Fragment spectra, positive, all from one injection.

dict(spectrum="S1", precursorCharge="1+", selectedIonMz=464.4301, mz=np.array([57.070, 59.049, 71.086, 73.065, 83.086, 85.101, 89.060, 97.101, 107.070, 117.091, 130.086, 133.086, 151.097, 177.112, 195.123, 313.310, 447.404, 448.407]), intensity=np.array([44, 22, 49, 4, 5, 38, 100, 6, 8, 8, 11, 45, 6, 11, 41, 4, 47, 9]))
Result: Tentatively 2-[2-[2-(2-octadecoxyethoxy)ethoxy]ethoxy]ethanol, CCCCCCCCCCCCCCCCCCOCCOCCOCCOCCO or a related isomer (C26H54O5, [M+NH4]+). Likely class: Organooxygen compounds. Eluted at 9.5 min.
Peak formulas, by exact mass: 447.404 = C26H55O5+ (NH3 lost); 195.123 = C8H19O5+; 151.097 = C6H15O4+; 117.091 = C6H13O2+; 107.070 = C4H11O3+; 97.101 = C7H13+; 85.101 = C6H13+; 83.086 = C6H11+; 73.065 = C4H9O+; 71.086 = C5H11+; 59.049 = C3H7O+; 57.070 = C4H9+
Ranked candidates for C26H54O5 [M+NH4]+: 0.42 2-[2-[2-(2-octadecoxyethoxy)ethoxy]ethoxy]ethanol, CCCCCCCCCCCCCCCCCCOCCOCCOCCOCCO; 0.58 not listed

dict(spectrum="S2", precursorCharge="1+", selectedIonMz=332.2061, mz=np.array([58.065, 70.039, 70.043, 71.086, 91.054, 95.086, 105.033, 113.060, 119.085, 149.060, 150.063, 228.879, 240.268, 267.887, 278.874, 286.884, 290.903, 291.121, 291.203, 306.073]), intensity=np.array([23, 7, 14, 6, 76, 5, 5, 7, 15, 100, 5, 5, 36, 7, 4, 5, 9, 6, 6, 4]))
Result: Best ion formula, uncertain: C16H30NO6+. The call may need more than this one scan. Eluted at 9.5 min.
Peak formulas, by exact mass: 149.060 = C9H9O2+; 119.085 = C9H11+; 113.060 = C6H9O2+; 105.033 = C7H5O+; 95.086 = C7H11+; 91.054 = C7H7+; 71.086 = C5H11+; 58.065 = C3H8N+

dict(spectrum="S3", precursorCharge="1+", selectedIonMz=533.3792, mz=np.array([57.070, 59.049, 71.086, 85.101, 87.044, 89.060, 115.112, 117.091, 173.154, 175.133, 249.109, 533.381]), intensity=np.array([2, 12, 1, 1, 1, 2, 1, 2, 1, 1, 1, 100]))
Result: Best ion formula, uncertain: C30H54NaO6+. This ion alone may not settle the call. Eluted at 9.5 min.
Peak formulas, by exact mass: 533.381 = C30H54NaO6+ precursor; 249.109 = C12H18NaO4+; 175.133 = C9H19O3+; 173.154 = C10H21O2+; 117.091 = C6H13O2+; 115.112 = C7H15O+; 87.044 = C4H7O2+; 85.101 = C6H13+; 71.086 = C5H11+; 59.049 = C3H7O+; 57.070 = C4H9+

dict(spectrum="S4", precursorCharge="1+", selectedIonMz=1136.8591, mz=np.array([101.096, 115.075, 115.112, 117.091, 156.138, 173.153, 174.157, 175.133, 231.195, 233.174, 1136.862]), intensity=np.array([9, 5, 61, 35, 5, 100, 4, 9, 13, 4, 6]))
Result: Fragments with one fitting formula: 173.153 C10H21O2+, 117.091 C6H13O2+, 115.112 C7H15O+, 115.075 C6H11O2+, 101.096 C6H13O+. Formula: undetermined. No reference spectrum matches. Eluted at 9.5 min.

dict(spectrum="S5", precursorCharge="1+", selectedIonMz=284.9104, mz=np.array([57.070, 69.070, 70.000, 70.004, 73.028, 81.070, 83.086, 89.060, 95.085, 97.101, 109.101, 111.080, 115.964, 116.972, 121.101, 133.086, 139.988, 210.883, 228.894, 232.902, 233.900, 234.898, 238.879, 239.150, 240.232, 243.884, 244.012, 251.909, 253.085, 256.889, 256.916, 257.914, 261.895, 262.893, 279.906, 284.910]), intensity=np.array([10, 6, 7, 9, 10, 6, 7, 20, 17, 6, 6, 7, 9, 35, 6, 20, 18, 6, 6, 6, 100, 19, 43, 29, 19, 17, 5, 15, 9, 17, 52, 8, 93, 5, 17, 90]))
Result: Likely inorganic or metal-containing ion. Eluted at 9.5 min.

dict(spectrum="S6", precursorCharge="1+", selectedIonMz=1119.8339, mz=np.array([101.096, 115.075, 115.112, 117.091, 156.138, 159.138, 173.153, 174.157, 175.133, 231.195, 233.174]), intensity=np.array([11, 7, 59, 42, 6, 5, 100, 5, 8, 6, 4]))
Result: Fragments with one fitting formula: 173.153 C10H21O2+, 156.138 C9H18NO+, 117.091 C6H13O2+, 115.112 C7H15O+, 115.075 C6H11O2+, 101.096 C6H13O+. Formula: undetermined. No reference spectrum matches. Eluted at 9.5 min.

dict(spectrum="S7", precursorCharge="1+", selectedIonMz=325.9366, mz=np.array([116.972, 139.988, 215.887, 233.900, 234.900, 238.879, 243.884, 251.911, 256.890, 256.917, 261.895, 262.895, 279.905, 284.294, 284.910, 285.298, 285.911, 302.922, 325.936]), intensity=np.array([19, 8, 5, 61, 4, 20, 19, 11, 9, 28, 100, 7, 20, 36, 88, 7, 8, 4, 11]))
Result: Likely inorganic or metal-containing ion. Eluted at 9.5 min.

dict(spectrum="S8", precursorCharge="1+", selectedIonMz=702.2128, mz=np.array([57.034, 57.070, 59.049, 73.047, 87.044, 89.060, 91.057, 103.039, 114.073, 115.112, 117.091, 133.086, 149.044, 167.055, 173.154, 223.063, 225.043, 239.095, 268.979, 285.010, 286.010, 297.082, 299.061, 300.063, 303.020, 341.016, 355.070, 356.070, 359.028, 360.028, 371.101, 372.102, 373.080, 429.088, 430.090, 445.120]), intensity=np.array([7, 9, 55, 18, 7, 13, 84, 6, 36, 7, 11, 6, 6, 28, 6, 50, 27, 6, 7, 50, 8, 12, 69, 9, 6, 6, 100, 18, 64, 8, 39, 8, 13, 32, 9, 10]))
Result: Likely siloxane background ion. Eluted at 9.6 min.

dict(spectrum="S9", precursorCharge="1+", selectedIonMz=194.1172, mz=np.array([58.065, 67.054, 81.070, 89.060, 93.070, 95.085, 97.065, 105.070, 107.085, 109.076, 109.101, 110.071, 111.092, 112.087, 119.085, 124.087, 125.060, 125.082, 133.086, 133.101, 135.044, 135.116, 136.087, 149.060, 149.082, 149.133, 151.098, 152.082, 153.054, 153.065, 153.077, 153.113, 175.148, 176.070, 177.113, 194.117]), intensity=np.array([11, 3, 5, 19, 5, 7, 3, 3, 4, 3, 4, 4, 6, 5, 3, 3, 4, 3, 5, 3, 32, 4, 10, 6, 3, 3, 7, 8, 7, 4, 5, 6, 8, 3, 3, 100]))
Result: Ion C11H16NO2+, likely [M+H]+ of C11H15NO2; structure open. Eluted at 9.6 min.
Peak formulas, by exact mass: 194.117 = C11H16NO2+ precursor; 149.060 = C9H9O2+ (C2H7N lost); 135.116 = C10H15+ (CHNO2 lost); 135.044 = C8H7O2+ (C3H9N lost); 133.101 = C10H13+ (CH3NO2 lost); 125.060 = C7H9O2+ (C4H7N lost); 119.085 = C9H11+ (C2H5NO2 lost); 109.101 = C8H13+ (C3H3NO2 lost); 107.085 = C8H11+ (C3H5NO2 lost); 105.070 = C8H9+ (C3H7NO2 lost); 97.065 = C6H9O+ (C5H7NO lost); 95.085 = C7H11+ (C4H5NO2 lost); 93.070 = C7H9+; 81.070 = C6H9+; 67.054 = C5H7+; 58.065 = C3H8N+

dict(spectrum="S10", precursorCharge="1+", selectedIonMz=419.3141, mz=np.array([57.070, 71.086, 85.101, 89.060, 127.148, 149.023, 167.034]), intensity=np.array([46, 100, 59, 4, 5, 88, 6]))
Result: Ion C26H43O4+, likely [M+H]+ of C26H42O4; structure open. Likely class: Benzene and substituted derivatives. Eluted at 9.6 min.
Peak formulas, by exact mass: 167.034 = C8H7O4+; 149.023 = C8H5O3+; 127.148 = C9H19+; 85.101 = C6H13+; 71.086 = C5H11+; 57.070 = C4H9+
Ranked candidates for C26H42O4 [M+H]+: 0.30 Diisononyl phthalate, CC(C)CCCCCCOC(=O)c1ccccc1C(=O)OCCCCCCC(C)C; 0.05 Bis(3,5,5-trimethylhexyl) phthalate, CC(CCOC(=O)c1ccccc1C(=O)OCCC(C)CC(C)(C)C)CC(C)(C)C; 0.03 bis(2,4-dimethylheptyl) benzene-1,2-dicarboxylate, CCCC(C)CC(C)COC(=O)c1ccccc1C(=O)OCC(C)CC(C)CCC; 0.62 not listed

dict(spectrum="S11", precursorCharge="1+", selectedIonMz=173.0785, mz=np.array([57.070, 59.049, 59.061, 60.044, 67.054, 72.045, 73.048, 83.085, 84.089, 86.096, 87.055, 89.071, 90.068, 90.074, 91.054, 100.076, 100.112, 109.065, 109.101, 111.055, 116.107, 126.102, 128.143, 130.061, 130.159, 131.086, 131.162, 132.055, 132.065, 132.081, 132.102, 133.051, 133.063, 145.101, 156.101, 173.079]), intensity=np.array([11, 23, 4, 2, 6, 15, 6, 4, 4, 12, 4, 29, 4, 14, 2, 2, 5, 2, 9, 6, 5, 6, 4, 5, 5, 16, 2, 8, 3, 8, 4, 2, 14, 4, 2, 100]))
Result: Fragments with one fitting formula: 111.055 C5H7N2O+, 100.076 C5H10NO+, 59.049 C3H7O+, 57.070 C4H9+. Formula: undetermined. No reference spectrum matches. Eluted at 9.7 min.

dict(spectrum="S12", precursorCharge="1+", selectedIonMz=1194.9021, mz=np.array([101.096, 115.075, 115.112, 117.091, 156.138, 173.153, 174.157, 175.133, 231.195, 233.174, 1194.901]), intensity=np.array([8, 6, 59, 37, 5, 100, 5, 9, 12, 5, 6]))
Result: Fragments with one fitting formula: 173.153 C10H21O2+, 117.091 C6H13O2+, 115.112 C7H15O+, 115.075 C6H11O2+, 101.096 C6H13O+. Formula: undetermined. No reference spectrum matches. Eluted at 9.7 min.

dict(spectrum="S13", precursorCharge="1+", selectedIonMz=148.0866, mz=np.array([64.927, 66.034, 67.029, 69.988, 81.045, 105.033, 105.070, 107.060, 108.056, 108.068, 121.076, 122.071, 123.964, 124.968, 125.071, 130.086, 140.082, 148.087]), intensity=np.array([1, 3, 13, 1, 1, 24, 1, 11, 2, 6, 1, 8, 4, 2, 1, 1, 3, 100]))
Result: Best ion formula, uncertain: C8H10N3+. Eluted at 9.7 min.
Peak formulas, by exact mass: 148.087 = C8H10N3+ precursor; 122.071 = C6H8N3+ (C2H2 lost); 121.076 = C7H9N2+ (HCN lost); 108.068 = C6H8N2+•; 108.056 = C5H6N3+ (C3H4 lost); 107.060 = C6H7N2+ (C2H3N lost); 81.045 = C4H5N2+ (C4H5N lost); 67.029 = C3H3N2+ (C5H7N lost); 66.034 = C4H4N+ (C4H6N2 lost)

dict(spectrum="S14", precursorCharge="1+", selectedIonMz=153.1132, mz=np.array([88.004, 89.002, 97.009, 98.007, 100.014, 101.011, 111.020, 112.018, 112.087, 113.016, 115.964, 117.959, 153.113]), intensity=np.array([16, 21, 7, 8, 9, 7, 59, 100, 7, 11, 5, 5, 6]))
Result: Composition C7H13N4+; not identified further. A better scan would help confirm this. Much of the strong signal is not assigned to this ion. Eluted at 9.8 min.

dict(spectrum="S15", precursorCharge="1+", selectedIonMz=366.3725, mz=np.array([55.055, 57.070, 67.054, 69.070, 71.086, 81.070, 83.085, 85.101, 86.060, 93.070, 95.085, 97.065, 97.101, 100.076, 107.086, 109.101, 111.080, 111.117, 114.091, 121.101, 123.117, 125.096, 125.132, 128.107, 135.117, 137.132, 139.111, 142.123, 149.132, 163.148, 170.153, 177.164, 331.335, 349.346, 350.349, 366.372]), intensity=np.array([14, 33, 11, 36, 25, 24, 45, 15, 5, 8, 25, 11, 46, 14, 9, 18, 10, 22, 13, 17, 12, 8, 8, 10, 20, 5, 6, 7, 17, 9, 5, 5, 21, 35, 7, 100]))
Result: Ion C24H48NO+, likely [M+H]+ of C24H47NO; structure open. Likely class: Fatty Acyls. Eluted at 9.8 min.
Peak formulas, by exact mass: 366.372 = C24H48NO+ precursor; 349.346 = C24H45O+ (NH3 lost); 331.335 = C24H43+ (H2O + NH3 lost); 177.164 = C13H21+; 170.153 = C10H20NO+; 163.148 = C12H19+; 149.132 = C11H17+; 142.123 = C8H16NO+; 139.111 = C9H15O+; 137.132 = C10H17+; 135.117 = C10H15+; 128.107 = C7H14NO+; 125.132 = C9H17+; 125.096 = C8H13O+; 123.117 = C9H15+; 121.101 = C9H13+; 114.091 = C6H12NO+; 111.117 = C8H15+; 111.080 = C7H11O+; 109.101 = C8H13+; 107.086 = C8H11+; 100.076 = C5H10NO+; 97.101 = C7H13+; 97.065 = C6H9O+; 95.085 = C7H11+; 93.070 = C7H9+; 86.060 = C4H8NO+; 85.101 = C6H13+; 83.085 = C6H11+; 81.070 = C6H9+; 71.086 = C5H11+; 69.070 = C5H9+; 67.054 = C5H7+; 57.070 = C4H9+; 55.055 = C4H7+

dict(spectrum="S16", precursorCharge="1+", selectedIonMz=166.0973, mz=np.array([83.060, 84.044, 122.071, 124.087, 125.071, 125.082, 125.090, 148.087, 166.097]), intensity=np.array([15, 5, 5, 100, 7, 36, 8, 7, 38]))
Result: Ion C8H12N3O+, likely [M+H]+ of C8H11N3O; structure open. Eluted at 9.8 min.
Peak formulas, by exact mass: 166.097 = C8H12N3O+ precursor; 148.087 = C8H10N3+ (H2O lost); 125.071 = C6H9N2O+ (C2H3N lost); 124.087 = C6H10N3+ (C2H2O lost); 122.071 = C6H8N3+ (C2H4O lost); 84.044 = C4H6NO+ (C4H6N2 lost); 83.060 = C4H7N2+ (C4H5NO lost)
Ranked candidates for C8H11N3O [M+H]+: 0.09 N-(2,5-dimethylpyrimidin-4-yl)acetamide, CC(=O)Nc1nc(C)ncc1C (in silico); 0.04 CC(=O)Nc1cnc(C)nc1C (in silico); 0.04 CC(=O)Nc1nc(C)cnc1C (in silico); 0.83 not listed

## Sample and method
Source given for the study: built environment
Mass spectrometer: Q Exactive
Extract: 50% ethanol
Material: wood surface swab
Method: C18 positive ESI Q Exactive Plus
Surface location: Table
Setting: teaching building
Title: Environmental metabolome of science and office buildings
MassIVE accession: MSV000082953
